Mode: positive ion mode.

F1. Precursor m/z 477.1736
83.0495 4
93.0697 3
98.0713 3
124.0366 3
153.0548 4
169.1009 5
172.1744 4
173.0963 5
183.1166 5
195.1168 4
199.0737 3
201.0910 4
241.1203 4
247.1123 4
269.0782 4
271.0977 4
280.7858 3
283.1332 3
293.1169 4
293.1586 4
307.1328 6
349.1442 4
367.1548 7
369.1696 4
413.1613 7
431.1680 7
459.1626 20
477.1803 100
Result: Neutral losses: H2O to 459.1626, CH2O2 to 431.1680. Small ions: 169.1009 C13H13+, 153.0548 C8H9O3+, 98.0713 C4H8N3+, 93.0697 C7H9+, 83.0495 C5H7O+. It comes off at 5.7 min.

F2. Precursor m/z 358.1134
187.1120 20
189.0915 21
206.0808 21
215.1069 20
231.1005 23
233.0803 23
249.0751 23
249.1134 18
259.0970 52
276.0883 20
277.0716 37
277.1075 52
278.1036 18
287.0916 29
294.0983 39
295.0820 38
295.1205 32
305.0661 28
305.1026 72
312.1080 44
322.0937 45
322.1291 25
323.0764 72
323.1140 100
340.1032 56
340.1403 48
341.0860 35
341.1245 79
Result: Best ion formula, uncertain: C15H20NO9+. It comes off at 2.2 min.

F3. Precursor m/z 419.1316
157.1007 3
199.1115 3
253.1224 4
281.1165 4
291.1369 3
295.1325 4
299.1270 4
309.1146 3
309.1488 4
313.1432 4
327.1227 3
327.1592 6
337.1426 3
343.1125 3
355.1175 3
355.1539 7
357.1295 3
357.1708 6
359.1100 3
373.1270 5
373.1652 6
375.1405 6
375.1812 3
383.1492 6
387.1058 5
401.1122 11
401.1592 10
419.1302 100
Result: Neutral losses: CH4O to 387.1058, CH2O2 to 373.1270, C2H4O2 to 359.1100. Small ions: 157.1007 C12H13+. It comes off at 5.5 min.

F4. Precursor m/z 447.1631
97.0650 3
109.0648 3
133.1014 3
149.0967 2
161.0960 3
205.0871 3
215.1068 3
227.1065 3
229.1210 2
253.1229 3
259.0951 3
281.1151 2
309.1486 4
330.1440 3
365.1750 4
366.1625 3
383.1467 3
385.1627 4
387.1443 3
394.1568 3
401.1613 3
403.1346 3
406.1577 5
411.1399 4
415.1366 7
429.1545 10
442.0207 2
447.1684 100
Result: Neutral losses: CH4O to 415.1366, CH2O2 + H2O to 383.1467. Small ions: 133.1014 C10H13+, 109.0648 C7H9O+, 97.0650 C6H9O+. It comes off at 5.7 min.

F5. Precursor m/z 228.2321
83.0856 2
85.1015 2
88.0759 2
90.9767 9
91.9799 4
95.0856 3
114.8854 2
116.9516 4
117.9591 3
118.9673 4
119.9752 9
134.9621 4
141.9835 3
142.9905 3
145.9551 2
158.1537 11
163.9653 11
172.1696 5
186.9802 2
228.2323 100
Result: C14H30NO+; most likely C14H29NO as [M+H]+. No structure assigned. It comes off at 10.4 min.

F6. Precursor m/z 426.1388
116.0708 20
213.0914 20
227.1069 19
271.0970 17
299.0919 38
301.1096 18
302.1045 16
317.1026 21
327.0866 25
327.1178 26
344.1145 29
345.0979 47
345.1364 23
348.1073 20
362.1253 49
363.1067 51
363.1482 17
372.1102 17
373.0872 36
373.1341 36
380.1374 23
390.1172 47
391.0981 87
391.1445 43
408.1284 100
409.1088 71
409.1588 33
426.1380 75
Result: The ion is C19H24NO10+. Another ion of the same compound would help confirm this. It comes off at 2.6 min.

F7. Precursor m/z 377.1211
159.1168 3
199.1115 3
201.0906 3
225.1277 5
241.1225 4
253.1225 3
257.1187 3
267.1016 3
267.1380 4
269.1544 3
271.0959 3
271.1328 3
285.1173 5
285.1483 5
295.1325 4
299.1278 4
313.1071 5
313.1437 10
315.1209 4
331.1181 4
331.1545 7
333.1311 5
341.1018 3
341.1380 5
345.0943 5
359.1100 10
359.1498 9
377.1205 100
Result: Neutral losses: H2O to 359.1100, CH4O to 345.0943, CO2 to 333.1311. Small ions: 159.1168 C12H15+. It comes off at 5.4 min.

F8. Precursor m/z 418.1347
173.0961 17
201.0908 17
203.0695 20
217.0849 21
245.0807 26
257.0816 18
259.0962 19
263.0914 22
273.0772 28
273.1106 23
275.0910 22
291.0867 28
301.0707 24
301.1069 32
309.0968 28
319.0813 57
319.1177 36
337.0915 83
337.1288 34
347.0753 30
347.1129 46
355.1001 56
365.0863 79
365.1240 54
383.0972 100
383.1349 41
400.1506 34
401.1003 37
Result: Best ion formula, uncertain: C17H24NO11+. It comes off at 2.2 min.
Peak assignments: 173.0961 C12H13O+; 201.0908 C13H13O2+; 203.0695 C12H11O3+; 245.0807 C14H13O4+; 257.0816 C15H13O4+; 259.0962 C15H15O4+; 263.0914 C14H15O5+; 275.0910 C15H15O5+; 291.0867 C15H15O6+; 301.0707 C16H13O6+; 309.0968 C15H17O7+; 319.0813 C16H15O7+; 337.0915 C16H17O8+; 347.0753 C17H15O8+; 365.0863 C17H17O9+; 383.0972 C17H19O10+

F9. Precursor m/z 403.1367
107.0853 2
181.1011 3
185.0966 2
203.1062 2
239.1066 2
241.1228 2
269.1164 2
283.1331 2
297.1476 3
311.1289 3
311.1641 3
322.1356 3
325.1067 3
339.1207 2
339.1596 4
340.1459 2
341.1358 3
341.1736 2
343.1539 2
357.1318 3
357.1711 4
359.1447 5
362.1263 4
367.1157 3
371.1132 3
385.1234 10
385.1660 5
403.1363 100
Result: Neutral losses: 2 H2O to 367.1157, CH2O2 to 357.1318, CH2O2 + H2O to 339.1207. Small ions: 107.0853 C8H11+. It comes off at 5.7 min.

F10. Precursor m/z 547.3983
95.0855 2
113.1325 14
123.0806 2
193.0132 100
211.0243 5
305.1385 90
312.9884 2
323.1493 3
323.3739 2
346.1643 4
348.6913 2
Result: C33H55O6+; most likely C33H54O6 as [M+H]+. No structure assigned. Class: Benzene and substituted derivatives. It comes off at 11.1 min.
Peak assignments: 113.1325 C8H17+; 193.0132 C9H5O5+; 211.0243 C9H7O6+; 305.1385 C17H21O5+
Ranked candidates for C33H54O6 [M+H]+: Tris(2-ethylhexyl)trimellitate, CCCCC(CC)COC(=O)c1ccc(C(=O)OCC(CC)CCCC)c(C(=O)OCC(CC)CCCC)c1: 30%; trioctyl benzene-1,2,4-tricarboxylate, CCCCCCCCOC(=O)c1ccc(C(=O)OCCCCCCCC)c(C(=O)OCCCCCCCC)c1: 15%; tris(6-methylheptyl) benzene-1,2,4-tricarboxylate, CC(C)CCCCCOC(=O)c1ccc(C(=O)OCCCCCC(C)C)c(C(=O)OCCCCCC(C)C)c1: 14%; other: 41%

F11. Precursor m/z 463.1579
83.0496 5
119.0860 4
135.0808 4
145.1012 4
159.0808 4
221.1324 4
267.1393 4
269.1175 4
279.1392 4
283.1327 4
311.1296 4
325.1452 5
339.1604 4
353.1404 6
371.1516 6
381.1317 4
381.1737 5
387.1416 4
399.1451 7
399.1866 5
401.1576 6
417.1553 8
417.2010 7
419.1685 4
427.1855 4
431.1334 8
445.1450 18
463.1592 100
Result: Best ion formula, uncertain: C21H28NaO10+. Another ion of the same compound would help confirm this. It comes off at 5.3 min.

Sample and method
Source given for the study: environmental samples
Instrument: Q Exactive
Study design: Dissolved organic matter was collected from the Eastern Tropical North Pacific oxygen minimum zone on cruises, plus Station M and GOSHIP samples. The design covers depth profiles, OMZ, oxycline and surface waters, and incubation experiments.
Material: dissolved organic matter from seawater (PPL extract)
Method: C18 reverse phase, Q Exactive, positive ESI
Extract: solid phase extraction (PPL), methanol
Data set: Lab ETNP 2017 and 2018
MassIVE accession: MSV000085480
